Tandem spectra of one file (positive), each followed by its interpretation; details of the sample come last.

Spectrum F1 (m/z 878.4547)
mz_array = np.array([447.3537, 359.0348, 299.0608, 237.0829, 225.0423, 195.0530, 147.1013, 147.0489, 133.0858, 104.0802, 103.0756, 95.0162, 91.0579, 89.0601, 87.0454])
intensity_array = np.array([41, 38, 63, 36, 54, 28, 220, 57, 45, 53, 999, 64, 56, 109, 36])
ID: Ion formula probably C38H72NO21+. RT = 643 s.
Peak assignments: m/z 299.0608 C9H15O11+; m/z 225.0423 C10H9O6+; m/z 147.1013 C7H15O3+; m/z 103.0756 C5H11O2+; m/z 89.0601 C4H9O2+

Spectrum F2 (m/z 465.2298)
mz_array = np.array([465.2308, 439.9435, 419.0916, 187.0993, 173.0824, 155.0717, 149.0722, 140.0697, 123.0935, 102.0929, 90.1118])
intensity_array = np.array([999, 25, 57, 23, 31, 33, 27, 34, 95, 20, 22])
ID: Ion formula C19H38NaO11+; adduct and structure open. This ion alone may not settle the call. RT = 157 s

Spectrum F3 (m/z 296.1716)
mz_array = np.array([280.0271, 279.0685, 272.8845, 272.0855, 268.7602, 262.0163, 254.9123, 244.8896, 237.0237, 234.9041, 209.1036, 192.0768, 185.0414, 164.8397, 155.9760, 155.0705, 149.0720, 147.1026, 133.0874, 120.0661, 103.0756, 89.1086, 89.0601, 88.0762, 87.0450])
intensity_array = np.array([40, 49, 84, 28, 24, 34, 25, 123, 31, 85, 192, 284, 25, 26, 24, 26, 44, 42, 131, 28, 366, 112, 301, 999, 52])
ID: Ion formula probably C12H26NO7+. The call may need more than this one scan. RT = 47 s.
Peak assignments: m/z 209.1036 C8H17O6+ (C4H9NO lost); m/z 147.1026 C7H15O3+; m/z 103.0756 C5H11O2+; m/z 89.0601 C4H9O2+; m/z 87.0450 C4H7O2+

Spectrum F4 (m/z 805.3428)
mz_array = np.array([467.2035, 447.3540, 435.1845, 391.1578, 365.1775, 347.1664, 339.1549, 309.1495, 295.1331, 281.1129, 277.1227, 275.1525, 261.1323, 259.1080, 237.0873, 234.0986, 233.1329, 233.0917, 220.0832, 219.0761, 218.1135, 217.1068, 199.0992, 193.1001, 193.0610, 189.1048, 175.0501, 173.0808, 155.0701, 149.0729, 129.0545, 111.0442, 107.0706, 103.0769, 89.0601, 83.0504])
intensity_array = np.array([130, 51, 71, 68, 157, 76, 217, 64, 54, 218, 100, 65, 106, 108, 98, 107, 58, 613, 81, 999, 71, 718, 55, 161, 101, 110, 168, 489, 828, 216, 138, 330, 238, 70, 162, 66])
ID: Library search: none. Formula: undetermined. Small ions: 107.0706 C4H11O3+, 103.0769 C5H11O2+, 89.0601 C4H9O2+, 83.0504 C5H7O+. RT = 318 s

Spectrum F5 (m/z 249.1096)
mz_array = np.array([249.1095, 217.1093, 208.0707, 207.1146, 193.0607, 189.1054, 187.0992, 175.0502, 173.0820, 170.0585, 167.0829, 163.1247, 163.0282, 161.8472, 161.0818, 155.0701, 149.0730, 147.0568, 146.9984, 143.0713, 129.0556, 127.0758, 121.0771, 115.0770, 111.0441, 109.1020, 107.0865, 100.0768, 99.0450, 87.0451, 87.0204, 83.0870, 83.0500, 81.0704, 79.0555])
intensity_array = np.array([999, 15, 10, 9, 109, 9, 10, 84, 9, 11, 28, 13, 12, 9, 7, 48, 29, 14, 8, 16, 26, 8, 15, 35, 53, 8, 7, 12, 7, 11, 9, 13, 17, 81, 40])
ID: Ion C12H18NaO4+, likely [M+Na]+ of C12H18O4; structure open. RT = 315 s.
Peak assignments: m/z 249.1095 C12H18NaO4+ precursor; m/z 161.0818 C7H13O4+ (C5H5Na lost); m/z 143.0713 C7H11O3+; m/z 129.0556 C6H9O3+; m/z 127.0758 C7H11O2+; m/z 115.0770 C6H11O2+; m/z 111.0441 C6H7O2+; m/z 109.1020 C8H13+; m/z 107.0865 C8H11+; m/z 99.0450 C5H7O2+; m/z 87.0451 C4H7O2+; m/z 83.0870 C6H11+; m/z 83.0500 C5H7O+; m/z 81.0704 C6H9+; m/z 79.0555 C6H7+

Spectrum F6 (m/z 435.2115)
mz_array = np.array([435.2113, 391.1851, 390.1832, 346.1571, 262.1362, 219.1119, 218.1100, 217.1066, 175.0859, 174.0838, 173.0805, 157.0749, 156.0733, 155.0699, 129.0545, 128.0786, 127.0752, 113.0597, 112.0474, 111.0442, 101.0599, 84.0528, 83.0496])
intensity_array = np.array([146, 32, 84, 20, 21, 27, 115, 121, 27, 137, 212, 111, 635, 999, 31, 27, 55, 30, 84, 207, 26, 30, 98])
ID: Ion formula probably C20H33O10+. The selected precursor is its M+2 isotope peak. RT = 244 s

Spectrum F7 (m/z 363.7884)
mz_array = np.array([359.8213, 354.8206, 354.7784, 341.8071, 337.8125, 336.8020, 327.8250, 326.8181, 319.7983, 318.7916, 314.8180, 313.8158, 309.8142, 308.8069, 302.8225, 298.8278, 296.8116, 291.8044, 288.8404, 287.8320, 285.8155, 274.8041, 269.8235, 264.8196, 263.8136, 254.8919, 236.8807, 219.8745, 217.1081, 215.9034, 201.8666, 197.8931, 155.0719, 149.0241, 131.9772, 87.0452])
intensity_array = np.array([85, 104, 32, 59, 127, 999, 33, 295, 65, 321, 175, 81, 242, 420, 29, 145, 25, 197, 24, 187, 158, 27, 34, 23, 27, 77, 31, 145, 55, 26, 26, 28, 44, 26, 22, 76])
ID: Reads as inorganic or metal-containing ion. RT = 677 s

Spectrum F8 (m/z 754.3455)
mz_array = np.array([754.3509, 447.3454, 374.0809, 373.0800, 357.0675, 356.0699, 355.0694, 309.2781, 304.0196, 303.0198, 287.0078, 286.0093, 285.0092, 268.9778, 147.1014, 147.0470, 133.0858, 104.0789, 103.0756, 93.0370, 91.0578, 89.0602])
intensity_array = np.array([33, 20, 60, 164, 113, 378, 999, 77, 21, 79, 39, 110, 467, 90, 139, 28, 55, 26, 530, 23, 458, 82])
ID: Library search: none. Candidate ion formulas, none certain: C41H56NO8S2+, score 0.11. Small ions: 89.0602 C4H9O2+. RT = 515 s

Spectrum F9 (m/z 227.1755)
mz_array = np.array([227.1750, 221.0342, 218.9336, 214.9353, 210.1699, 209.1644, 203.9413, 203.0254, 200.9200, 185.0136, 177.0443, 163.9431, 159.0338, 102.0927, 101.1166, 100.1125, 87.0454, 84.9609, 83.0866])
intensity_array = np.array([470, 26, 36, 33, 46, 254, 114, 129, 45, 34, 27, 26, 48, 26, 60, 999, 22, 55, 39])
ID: Ion formula probably C12H23N2O2+. A better scan would help confirm this. RT = 75 s.
Candidates for C6H11NO [2M+H]+, with the chance of each: N-Formylpiperidine, O=CN1CCCCC1: 10%; 1-Ethyl-2-pyrrolidinone, CCN1CCCC1=O: 4%; 1-Methyl-4-piperidone, CN1CCC(=O)CC1: 4%; something else: 82%
Peak assignments: m/z 227.1750 C12H23N2O2+ precursor; m/z 209.1644 C12H21N2O+ (H2O lost); m/z 100.1125 C6H14N+

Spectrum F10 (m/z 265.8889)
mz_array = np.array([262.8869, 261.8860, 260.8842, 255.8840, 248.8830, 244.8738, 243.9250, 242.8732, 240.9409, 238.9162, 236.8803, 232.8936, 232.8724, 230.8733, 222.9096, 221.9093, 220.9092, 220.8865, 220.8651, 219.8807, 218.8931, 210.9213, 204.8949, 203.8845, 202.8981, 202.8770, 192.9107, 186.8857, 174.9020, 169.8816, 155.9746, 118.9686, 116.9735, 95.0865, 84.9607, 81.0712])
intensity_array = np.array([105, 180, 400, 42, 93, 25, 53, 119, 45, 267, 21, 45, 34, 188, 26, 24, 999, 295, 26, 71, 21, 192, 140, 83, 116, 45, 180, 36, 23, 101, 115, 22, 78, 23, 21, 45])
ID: Reads as inorganic or metal-containing ion. RT = 655 s

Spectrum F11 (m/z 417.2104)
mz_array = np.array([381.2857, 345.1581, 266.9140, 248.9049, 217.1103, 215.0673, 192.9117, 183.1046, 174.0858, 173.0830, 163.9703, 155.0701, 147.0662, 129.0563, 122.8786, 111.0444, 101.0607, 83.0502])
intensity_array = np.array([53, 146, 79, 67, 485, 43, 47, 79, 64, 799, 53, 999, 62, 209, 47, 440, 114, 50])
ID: Ion C20H33O9+, likely [M+H]+ of C20H32O9; structure open. RT = 696 s.
Candidates for C20H32O9 [M+H]+, with the chance of each: O=C1CCCCC(=O)OCCOCCOC(=O)CCCCC(=O)OCCCCO1 (in silico): 12%; CC1CCOC(=O)CCCCC(=O)OCCOCCOC(=O)CCCCC(=O)O1 (in silico): 3%; something else: 85%
Peak assignments: m/z 345.1581 C16H25O8+ (C4H8O lost); m/z 147.0662 C6H11O4+; m/z 129.0563 C6H9O3+; m/z 111.0444 C6H7O2+; m/z 101.0607 C5H9O2+; m/z 83.0502 C5H7O+

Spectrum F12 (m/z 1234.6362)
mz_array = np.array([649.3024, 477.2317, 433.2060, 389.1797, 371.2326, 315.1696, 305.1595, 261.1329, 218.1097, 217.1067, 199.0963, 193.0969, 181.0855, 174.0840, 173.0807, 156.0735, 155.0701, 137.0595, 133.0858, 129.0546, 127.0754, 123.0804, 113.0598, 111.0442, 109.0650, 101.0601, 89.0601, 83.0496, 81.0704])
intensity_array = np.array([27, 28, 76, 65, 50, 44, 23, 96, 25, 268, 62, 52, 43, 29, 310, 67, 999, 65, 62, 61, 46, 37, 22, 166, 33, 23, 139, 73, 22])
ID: Ion formula probably C56H100NO28+. This ion alone may not settle the call. RT = 329 s.
Peak assignments: m/z 261.1329 C12H21O6+; m/z 199.0963 C10H15O4+; m/z 181.0855 C10H13O3+; m/z 137.0595 C8H9O2+; m/z 129.0546 C6H9O3+; m/z 127.0754 C7H11O2+; m/z 111.0442 C6H7O2+; m/z 89.0601 C4H9O2+; m/z 83.0496 C5H7O+

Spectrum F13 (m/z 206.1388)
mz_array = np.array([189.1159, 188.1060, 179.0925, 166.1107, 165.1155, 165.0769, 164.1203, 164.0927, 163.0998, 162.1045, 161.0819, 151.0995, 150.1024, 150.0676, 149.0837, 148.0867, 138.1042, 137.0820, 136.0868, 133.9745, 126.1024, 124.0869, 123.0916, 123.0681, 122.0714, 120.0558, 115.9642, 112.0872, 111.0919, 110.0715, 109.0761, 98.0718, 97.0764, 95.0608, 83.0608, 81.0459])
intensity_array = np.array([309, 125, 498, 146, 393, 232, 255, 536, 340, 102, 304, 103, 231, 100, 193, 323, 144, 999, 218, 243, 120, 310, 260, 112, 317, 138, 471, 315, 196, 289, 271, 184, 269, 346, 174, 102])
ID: Ion formula probably C10H16N5+. RT = 643 s.
Peak assignments: m/z 189.1159 C10H13N4+ (NH3 lost); m/z 166.1107 C7H12N5+ (C3H4 lost); m/z 165.1155 C8H13N4+ (C2H3N lost); m/z 164.1203 C9H14N3+ (CH2N2 lost); m/z 164.0927 C7H10N5+ (C3H6 lost); m/z 163.0998 C8H11N4+ (C2H5N lost); m/z 162.1045 C9H12N3+ (CH4N2 lost); m/z 161.0819 C8H9N4+ (C2H7N lost); m/z 151.0995 C7H11N4+ (C3H5N lost); m/z 150.1024 C8H12N3+ (C2H4N2 lost); m/z 149.0837 C7H9N4+ (C3H7N lost); m/z 148.0867 C8H10N3+ (C2H6N2 lost); m/z 138.1042 C7H12N3+ (C3H4N2 lost); m/z 137.0820 C6H9N4+ (C4H7N lost); m/z 136.0868 C7H10N3+ (C3H6N2 lost); m/z 126.1024 C6H12N3+ (C4H4N2 lost); m/z 124.0869 C6H10N3+ (C4H6N2 lost); m/z 123.0916 C7H11N2+ (C3H5N3 lost); m/z 123.0681 C5H7N4+ (C5H9N lost); m/z 122.0714 C6H8N3+ (C4H8N2 lost); m/z 120.0558 C6H6N3+ (C4H10N2 lost); m/z 112.0872 C5H10N3+ (C5H6N2 lost); m/z 111.0919 C6H11N2+ (C4H5N3 lost); m/z 110.0715 C5H8N3+ (C5H8N2 lost); m/z 109.0761 C6H9N2+ (C4H7N3 lost); m/z 98.0718 C4H8N3+; m/z 97.0764 C5H9N2+; m/z 95.0608 C5H7N2+; m/z 83.0608 C4H7N2+; m/z 81.0459 C4H5N2+

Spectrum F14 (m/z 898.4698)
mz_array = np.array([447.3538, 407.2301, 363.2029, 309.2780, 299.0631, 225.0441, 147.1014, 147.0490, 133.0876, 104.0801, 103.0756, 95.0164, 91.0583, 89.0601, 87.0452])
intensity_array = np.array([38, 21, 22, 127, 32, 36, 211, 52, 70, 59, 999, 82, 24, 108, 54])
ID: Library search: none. Formula: undetermined. Small ions: 89.0601 C4H9O2+, 87.0452 C4H7O2+. RT = 644 s

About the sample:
Organism: Homo sapiens
Mass spectrometer: Q Exactive
Preparation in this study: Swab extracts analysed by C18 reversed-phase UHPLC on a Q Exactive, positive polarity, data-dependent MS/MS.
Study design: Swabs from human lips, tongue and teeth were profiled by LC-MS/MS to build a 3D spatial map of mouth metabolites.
Method: C18 RP-UHPLC, Q Exactive, positive mode
Material: mouth swab
Title: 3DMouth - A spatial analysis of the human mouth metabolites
Tags: Human, Swab, Mouth, Teeth
Accession: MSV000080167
